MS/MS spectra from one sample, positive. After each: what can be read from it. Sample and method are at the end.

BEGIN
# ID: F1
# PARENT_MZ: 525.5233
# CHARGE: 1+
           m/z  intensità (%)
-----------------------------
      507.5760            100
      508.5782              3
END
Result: Best ion formula, uncertain: C34H69O3+. Another ion of the same compound would help confirm this. Much of the strong signal is not assigned to this ion. Eluted at 65.8 min.

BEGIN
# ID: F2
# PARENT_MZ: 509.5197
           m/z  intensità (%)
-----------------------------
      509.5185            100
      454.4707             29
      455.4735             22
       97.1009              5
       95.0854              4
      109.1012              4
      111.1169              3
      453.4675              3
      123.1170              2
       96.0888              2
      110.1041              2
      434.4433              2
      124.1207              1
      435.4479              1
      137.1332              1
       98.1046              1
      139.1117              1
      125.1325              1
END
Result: Fragments with one fitting formula: 123.1170 C9H15+, 111.1169 C8H15+, 109.1012 C8H13+, 97.1009 C7H13+, 95.0854 C7H11+. No confident formula. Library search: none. Eluted at 66.0 min.

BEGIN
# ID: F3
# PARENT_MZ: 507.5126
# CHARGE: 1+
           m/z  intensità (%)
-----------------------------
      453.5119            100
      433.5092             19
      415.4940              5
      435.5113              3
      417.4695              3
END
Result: Best ion formula, uncertain: C34H67O2+. This scan alone may not settle the call. Much of the strong signal is not assigned to this ion. Eluted at 65.8 min.

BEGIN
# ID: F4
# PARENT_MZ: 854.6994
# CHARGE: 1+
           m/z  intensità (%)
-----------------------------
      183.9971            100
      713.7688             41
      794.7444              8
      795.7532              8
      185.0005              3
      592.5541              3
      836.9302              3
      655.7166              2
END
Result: Best ion formula, uncertain: C50H97NO7P+. This scan alone may not settle the call. Much of the strong signal is not assigned to this ion. Eluted at 65.7 min.

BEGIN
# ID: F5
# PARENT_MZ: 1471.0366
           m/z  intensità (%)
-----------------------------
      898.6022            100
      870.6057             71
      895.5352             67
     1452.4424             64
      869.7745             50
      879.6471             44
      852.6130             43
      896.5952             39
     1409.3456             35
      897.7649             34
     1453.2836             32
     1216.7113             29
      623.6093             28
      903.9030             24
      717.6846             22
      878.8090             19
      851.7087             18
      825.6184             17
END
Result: Best ion formula, uncertain: C81H150NO17P2+. Much of the strong signal is not assigned to this ion. Eluted at 65.9 min.

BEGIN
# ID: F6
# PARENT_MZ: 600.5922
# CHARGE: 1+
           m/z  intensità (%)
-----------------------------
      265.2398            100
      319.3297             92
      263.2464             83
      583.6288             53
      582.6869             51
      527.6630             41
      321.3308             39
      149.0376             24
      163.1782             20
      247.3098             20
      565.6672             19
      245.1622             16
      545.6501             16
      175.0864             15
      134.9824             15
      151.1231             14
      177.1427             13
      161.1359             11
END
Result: Best ion formula, uncertain: C37H78NO4+. This scan alone may not settle the call. Much of the strong signal is not assigned to this ion. Eluted at 65.7 min.

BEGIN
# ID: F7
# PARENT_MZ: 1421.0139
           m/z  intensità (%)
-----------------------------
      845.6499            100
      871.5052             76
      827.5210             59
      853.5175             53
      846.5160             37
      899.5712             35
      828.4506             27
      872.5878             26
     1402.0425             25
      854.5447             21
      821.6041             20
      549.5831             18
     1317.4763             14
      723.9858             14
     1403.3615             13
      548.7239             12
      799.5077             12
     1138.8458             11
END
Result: Best ion formula, uncertain: C77H146NO17P2+. The selected precursor is its M+2 isotope peak. Eluted at 65.7 min.

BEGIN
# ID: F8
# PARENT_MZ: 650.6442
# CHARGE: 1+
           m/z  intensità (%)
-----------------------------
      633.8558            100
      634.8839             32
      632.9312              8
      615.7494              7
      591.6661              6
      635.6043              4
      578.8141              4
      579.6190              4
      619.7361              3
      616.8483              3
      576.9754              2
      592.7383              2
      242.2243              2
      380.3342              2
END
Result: Best ion formula, uncertain: C42H84NO3+. Eluted at 65.7 min.

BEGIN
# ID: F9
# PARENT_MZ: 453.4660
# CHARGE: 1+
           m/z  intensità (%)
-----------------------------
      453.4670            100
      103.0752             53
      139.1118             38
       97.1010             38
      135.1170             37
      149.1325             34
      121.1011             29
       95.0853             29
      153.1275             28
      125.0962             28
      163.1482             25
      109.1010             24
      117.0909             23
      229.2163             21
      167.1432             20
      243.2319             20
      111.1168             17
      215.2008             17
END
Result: Best ion formula, uncertain: C30H61O2+. Eluted at 65.8 min.

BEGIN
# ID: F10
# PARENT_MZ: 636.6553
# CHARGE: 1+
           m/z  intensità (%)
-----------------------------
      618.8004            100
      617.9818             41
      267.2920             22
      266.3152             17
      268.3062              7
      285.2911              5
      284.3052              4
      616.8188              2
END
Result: Best ion formula, uncertain: C42H84NO2+. The selected precursor is its M+2 isotope peak. Eluted at 65.9 min.

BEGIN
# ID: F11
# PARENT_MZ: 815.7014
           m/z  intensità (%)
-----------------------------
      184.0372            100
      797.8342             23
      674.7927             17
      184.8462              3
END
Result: A weak lead: SM 42:1;O2, C47H96N2O6P, [M]+. Eluted at 66.0 min.

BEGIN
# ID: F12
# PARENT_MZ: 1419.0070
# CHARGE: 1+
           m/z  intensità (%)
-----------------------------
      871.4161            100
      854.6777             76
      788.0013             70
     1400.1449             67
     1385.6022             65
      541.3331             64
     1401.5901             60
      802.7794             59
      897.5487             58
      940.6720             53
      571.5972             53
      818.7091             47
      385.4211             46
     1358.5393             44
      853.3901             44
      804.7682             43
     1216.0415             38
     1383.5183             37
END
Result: Best ion formula, uncertain: C77H146NO17P2+. Much of the strong signal is not assigned to this ion. Eluted at 65.7 min.

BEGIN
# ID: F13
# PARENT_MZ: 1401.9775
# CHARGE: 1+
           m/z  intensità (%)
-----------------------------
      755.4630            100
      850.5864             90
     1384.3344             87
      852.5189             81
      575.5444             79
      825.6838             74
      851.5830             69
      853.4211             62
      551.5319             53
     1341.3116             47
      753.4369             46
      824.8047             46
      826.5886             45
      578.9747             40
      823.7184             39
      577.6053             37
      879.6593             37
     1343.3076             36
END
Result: Best ion formula, uncertain: C77H143O17P2+. Another ion of the same compound would help confirm this. Much of the strong signal is not assigned to this ion. Eluted at 65.7 min.

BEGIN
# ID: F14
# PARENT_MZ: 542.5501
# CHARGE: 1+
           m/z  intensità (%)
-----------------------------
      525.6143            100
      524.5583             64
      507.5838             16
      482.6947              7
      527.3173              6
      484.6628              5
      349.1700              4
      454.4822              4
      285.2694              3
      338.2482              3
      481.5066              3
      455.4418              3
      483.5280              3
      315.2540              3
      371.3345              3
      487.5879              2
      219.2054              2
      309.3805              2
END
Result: Best ion formula, uncertain: C34H72NO3+. This scan alone may not settle the call. Much of the strong signal is not assigned to this ion. Eluted at 65.8 min.

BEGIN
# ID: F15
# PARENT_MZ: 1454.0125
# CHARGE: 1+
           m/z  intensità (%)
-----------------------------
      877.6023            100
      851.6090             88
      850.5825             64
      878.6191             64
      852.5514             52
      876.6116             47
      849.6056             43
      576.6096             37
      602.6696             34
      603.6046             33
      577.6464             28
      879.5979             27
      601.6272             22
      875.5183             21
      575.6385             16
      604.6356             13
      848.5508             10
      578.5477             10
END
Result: Best ion formula, uncertain: C81H147O17P2+. Another ion of the same compound would help confirm this. Much of the strong signal is not assigned to this ion. Eluted at 66.0 min.

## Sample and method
Species: Homo sapiens
Instrument: LTQ Orbitrap Velos
Run details: treatment: MERS-CoV delta4b mutant infection; method: lipidomics, positive mode; time: 7 hours; material: Calu-3 2B4 cells
Project: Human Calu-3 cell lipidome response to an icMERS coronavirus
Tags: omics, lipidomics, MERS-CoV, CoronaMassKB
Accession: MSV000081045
